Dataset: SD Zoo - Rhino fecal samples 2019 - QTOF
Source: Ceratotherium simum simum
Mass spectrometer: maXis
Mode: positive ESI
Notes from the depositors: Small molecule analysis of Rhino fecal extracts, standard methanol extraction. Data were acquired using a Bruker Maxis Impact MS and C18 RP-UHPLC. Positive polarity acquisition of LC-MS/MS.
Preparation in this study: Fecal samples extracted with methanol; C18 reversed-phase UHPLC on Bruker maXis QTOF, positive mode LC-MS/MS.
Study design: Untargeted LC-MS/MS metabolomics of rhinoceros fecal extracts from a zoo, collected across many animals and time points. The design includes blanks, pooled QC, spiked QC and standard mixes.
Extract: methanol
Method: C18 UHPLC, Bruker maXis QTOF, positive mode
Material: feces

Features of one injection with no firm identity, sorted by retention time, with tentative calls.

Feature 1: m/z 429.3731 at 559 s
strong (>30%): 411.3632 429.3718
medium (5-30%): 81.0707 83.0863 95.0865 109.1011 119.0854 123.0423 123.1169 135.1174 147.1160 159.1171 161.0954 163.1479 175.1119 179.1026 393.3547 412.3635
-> Likely formula C29H48O2 ([M+H]+, ion C29H49O2+). Likely class: Steroids and steroid derivatives.
Ranked candidates for C29H48O2 [M+H]+: 6alpha-hydroxystigmast-4-en-3-one, CCC(CCC(C)C1CCC2C3CC(O)C4=CC(=O)CCC4(C)C3CCC12C)C(C)C (29%) | CCC(CCC(C)C1CCC2C3C(=O)C=C4CC(O)CCC4(C)C3CCC12C)C(C)C (11%) | CCC(CCC(C)C1CCC2C3CCC4=CC(=O)C(O)CC4(C)C3CCC12C)C(C)C (10%) | none of these (50%)
Annotated peaks: m/z 429.3718 C29H49O2+ precursor | m/z 411.3632 C29H47O+ loss of H2O | m/z 393.3547 C29H45+ loss of 2 H2O | m/z 175.1119 C12H15O+ | m/z 163.1479 C12H19+ | m/z 161.0954 C11H13O+ | m/z 159.1171 C12H15+ | m/z 147.1160 C11H15+ | m/z 135.1174 C10H15+ | m/z 123.1169 C9H15+ | m/z 119.0854 C9H11+ | m/z 109.1011 C8H13+ | m/z 95.0865 C7H11+ | m/z 83.0863 C6H11+ | m/z 81.0707 C6H9+

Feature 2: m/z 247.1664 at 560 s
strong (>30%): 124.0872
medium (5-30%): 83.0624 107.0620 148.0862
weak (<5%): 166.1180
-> Ion formula probably C12H19N6+.
Annotated peaks: m/z 148.0862 C8H10N3+ loss of C4H9N3 | m/z 124.0872 C6H10N3+

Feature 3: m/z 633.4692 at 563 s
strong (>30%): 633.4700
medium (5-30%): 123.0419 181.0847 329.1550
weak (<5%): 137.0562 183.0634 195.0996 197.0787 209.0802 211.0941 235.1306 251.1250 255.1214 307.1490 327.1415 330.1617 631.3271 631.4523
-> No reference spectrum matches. Formula candidates: C36H66NaO7+ (89% of fragment height).

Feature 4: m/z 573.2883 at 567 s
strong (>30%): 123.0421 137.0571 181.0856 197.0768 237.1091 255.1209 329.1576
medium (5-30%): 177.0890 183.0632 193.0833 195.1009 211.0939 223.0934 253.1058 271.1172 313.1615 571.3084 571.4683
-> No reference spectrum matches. Formula candidates: C26H46NaO12+ (85% of fragment height).

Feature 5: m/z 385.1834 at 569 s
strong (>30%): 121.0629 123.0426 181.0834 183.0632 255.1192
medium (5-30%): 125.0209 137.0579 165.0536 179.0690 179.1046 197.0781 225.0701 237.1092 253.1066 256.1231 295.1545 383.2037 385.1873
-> Ion formula probably C17H30NaO8+.
Annotated peaks: m/z 385.1873 C17H30NaO8+ precursor | m/z 253.1066 C11H18NaO5+ | m/z 179.1046 C9H16NaO2+ | m/z 125.0209 C4H6NaO3+

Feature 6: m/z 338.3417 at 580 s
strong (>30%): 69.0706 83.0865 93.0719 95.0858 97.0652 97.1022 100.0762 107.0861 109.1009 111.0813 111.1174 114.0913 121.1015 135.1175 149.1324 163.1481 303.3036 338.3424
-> Likely formula C22H43NO ([M+H]+, ion C22H44NO+). Likely class: Fatty Acyls.
Annotated peaks: m/z 338.3424 C22H44NO+ precursor | m/z 303.3036 C22H39+ loss of H2O + NH3 | m/z 163.1481 C12H19+ | m/z 149.1324 C11H17+ | m/z 135.1175 C10H15+ | m/z 121.1015 C9H13+ | m/z 114.0913 C6H12NO+ | m/z 111.1174 C8H15+ | m/z 111.0813 C7H11O+ | m/z 109.1009 C8H13+ | m/z 107.0861 C8H11+ | m/z 100.0762 C5H10NO+ | m/z 97.1022 C7H13+ | m/z 97.0652 C6H9O+ | m/z 95.0858 C7H11+ | m/z 83.0865 C6H11+ | m/z 69.0706 C5H9+

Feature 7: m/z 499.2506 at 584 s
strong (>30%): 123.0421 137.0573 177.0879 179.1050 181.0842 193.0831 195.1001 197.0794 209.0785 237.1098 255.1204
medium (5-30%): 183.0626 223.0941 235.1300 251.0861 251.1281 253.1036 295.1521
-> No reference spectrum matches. Formula candidates: C23H40NaO10+ (96% of fragment height).

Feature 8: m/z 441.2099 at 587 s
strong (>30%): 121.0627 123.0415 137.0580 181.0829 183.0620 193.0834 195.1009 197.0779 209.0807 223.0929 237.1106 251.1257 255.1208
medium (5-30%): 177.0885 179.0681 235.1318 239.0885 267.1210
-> Likely formula C20H34O9 ([M+Na]+, ion C20H34NaO9+). This scan alone may not settle the call.
Annotated peaks: m/z 251.1257 C12H20NaO4+ | m/z 239.0885 C10H16NaO5+

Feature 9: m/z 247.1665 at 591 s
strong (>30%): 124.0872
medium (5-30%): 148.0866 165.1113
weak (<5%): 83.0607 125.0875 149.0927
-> Ion formula probably C12H19N6+.
Annotated peaks: m/z 148.0866 C8H10N3+ loss of C4H9N3 | m/z 124.0872 C6H10N3+

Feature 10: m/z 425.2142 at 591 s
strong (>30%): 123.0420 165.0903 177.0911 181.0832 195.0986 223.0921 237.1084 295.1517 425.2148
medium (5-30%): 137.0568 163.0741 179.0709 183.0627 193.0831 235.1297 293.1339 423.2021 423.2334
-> Likely formula C20H34O8 ([M+Na]+, ion C20H34NaO8+). This scan alone may not settle the call.
Annotated peaks: m/z 425.2148 C20H34NaO8+ precursor | m/z 165.0903 C10H13O2+ | m/z 163.0741 C8H12NaO2+

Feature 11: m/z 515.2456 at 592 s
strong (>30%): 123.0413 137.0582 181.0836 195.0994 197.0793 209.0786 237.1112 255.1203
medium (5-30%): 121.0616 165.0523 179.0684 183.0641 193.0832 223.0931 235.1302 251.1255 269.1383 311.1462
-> Ion formula probably C23H40NaO11+. This scan alone may not settle the call.
Annotated peaks: m/z 311.1462 C14H24NaO6+ | m/z 251.1255 C12H20NaO4+ | m/z 165.0523 C7H10NaO3+

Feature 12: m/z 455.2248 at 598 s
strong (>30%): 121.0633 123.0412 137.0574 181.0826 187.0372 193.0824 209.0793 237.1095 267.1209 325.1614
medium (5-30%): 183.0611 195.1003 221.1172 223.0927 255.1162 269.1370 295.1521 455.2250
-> Likely formula C21H36O9 ([M+Na]+, ion C21H36NaO9+).
Annotated peaks: m/z 455.2250 C21H36NaO9+ precursor | m/z 325.1614 C15H26NaO6+ | m/z 221.1172 C13H17O3+

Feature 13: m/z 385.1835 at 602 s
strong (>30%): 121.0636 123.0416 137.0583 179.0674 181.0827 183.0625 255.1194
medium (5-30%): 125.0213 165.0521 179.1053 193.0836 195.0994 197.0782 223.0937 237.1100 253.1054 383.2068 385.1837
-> Ion formula probably C17H30NaO8+.
Annotated peaks: m/z 385.1837 C17H30NaO8+ precursor | m/z 253.1054 C11H18NaO5+ | m/z 179.1053 C9H16NaO2+ | m/z 165.0521 C7H10NaO3+ | m/z 125.0213 C4H6NaO3+

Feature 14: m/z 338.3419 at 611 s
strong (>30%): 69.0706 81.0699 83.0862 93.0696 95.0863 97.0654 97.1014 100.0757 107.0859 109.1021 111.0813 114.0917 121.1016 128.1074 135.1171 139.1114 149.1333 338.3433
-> Likely formula C22H43NO ([M+H]+, ion C22H44NO+). Likely class: Fatty Acyls.
Annotated peaks: m/z 338.3433 C22H44NO+ precursor | m/z 149.1333 C11H17+ | m/z 139.1114 C9H15O+ | m/z 135.1171 C10H15+ | m/z 128.1074 C7H14NO+ | m/z 121.1016 C9H13+ | m/z 114.0917 C6H12NO+ | m/z 111.0813 C7H11O+ | m/z 109.1021 C8H13+ | m/z 107.0859 C8H11+ | m/z 100.0757 C5H10NO+ | m/z 97.1014 C7H13+ | m/z 97.0654 C6H9O+ | m/z 95.0863 C7H11+ | m/z 93.0696 C7H9+ | m/z 83.0862 C6H11+ | m/z 81.0699 C6H9+ | m/z 69.0706 C5H9+

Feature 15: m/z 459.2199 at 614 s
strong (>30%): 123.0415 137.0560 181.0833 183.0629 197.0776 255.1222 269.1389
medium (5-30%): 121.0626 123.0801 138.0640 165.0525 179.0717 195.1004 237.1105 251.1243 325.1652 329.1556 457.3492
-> Ion formula probably C20H36NaO10+. This ion alone may not settle the call.
Annotated peaks: m/z 329.1556 C14H26NaO7+ | m/z 269.1389 C14H21O5+ | m/z 251.1243 C12H20NaO4+ | m/z 165.0525 C7H10NaO3+ | m/z 123.0801 C8H11O+

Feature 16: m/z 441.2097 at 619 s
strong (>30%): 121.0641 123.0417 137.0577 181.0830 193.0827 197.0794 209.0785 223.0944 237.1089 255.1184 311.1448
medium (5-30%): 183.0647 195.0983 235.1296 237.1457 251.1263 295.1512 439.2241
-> Likely formula C20H34O9 ([M+Na]+, ion C20H34NaO9+). This scan alone may not settle the call.
Annotated peaks: m/z 311.1448 C14H24NaO6+ | m/z 237.1457 C12H22NaO3+

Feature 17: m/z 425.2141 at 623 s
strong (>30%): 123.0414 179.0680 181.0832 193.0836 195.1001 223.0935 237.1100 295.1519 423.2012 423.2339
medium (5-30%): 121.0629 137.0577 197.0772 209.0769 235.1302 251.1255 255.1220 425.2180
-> Likely formula C20H34O8 ([M+Na]+, ion C20H34NaO8+).
Annotated peaks: m/z 425.2180 C20H34NaO8+ precursor | m/z 251.1255 C12H20NaO4+

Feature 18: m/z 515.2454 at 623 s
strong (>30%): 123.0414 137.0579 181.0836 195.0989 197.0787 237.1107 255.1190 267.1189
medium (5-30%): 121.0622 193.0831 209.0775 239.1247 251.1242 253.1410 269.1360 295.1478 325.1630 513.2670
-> Ion formula probably C23H40NaO11+. This scan alone may not settle the call.
Annotated peaks: m/z 269.1360 C12H22NaO5+ | m/z 253.1410 C12H22NaO4+ | m/z 251.1242 C12H20NaO4+ | m/z 239.1247 C11H20NaO4+

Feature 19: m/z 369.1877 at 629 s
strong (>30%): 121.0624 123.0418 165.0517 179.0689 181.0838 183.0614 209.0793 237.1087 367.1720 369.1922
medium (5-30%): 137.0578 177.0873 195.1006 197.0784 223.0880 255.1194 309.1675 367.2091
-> Ion formula probably C19H29O7+. This scan alone may not settle the call. Some main peaks are unassigned, so the spectrum may be mixed.

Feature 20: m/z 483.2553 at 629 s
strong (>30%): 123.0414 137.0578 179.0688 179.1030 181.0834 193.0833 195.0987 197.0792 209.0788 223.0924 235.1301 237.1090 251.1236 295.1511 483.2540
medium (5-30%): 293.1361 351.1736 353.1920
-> Ion formula probably C23H40NaO9+. This scan alone may not settle the call.
Annotated peaks: m/z 353.1920 C17H30NaO6+ | m/z 293.1361 C14H22NaO5+

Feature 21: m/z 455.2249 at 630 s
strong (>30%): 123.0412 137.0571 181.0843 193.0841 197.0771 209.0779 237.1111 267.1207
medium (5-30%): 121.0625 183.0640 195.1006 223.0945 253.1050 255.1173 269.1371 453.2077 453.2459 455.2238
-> Likely formula C21H36O9 ([M+Na]+, ion C21H36NaO9+). This scan alone may not settle the call.
Annotated peaks: m/z 455.2238 C21H36NaO9+ precursor | m/z 253.1050 C11H18NaO5+

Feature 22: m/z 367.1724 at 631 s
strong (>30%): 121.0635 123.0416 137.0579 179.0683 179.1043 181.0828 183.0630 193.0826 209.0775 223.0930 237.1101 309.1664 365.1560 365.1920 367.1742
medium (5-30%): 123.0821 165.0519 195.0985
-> Likely formula C17H28O7 ([M+Na]+, ion C17H28NaO7+). This scan alone may not settle the call.
Annotated peaks: m/z 367.1742 C17H28NaO7+ precursor | m/z 309.1664 C15H26NaO5+ loss of C2H2O2 | m/z 179.1043 C9H16NaO2+ | m/z 165.0519 C7H10NaO3+

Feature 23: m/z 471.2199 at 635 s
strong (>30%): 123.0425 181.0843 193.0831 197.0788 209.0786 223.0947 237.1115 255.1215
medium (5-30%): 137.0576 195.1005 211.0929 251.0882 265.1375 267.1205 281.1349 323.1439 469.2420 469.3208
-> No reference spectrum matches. Formula candidates: C21H36NaO10+ (84% of fragment height).

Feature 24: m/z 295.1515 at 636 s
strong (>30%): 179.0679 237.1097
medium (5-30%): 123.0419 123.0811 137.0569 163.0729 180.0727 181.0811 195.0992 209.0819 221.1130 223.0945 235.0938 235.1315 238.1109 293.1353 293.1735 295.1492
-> Ion formula probably C14H24NaO5+.
Ranked candidates for C14H24O5 [M+Na]+: 1,2-bis[(4S)-2,2-dimethyl-1,3-dioxolan-4-yl]but-3-en-2-ol, C=CC(O)(CC1COC(C)(C)O1)C1COC(C)(C)O1 (16%) | none of these (84%)
Annotated peaks: m/z 235.0938 C11H16NaO4+ loss of C3H8O | m/z 163.0729 C8H12NaO2+ | m/z 123.0811 C8H11O+

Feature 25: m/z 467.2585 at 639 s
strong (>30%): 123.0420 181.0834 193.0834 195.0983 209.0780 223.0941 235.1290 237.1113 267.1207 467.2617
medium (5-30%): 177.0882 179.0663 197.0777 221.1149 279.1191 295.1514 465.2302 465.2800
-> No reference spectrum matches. Formula: undetermined.
